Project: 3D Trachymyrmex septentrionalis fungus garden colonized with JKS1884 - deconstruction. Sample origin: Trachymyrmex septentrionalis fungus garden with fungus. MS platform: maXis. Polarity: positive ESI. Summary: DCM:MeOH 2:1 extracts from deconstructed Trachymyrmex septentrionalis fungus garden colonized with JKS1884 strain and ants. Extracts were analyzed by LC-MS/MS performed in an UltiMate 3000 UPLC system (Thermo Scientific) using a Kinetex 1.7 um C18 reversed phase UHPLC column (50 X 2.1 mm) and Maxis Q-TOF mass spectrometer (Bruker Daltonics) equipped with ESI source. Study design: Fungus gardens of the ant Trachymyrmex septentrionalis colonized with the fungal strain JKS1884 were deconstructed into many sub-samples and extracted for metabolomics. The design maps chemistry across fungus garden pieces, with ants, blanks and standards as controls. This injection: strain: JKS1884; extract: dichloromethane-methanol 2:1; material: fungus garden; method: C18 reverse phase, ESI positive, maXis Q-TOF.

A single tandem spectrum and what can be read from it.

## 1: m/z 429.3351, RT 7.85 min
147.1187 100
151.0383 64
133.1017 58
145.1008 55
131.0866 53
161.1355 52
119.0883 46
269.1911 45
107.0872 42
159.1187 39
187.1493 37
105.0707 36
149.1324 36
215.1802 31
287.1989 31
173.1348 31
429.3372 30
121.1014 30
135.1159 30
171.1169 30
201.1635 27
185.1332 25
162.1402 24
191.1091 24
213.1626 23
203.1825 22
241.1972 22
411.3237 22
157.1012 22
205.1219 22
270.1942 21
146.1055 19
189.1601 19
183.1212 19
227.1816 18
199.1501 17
Ion formula C28H45O3+; adduct and structure open. A better scan would help confirm this.
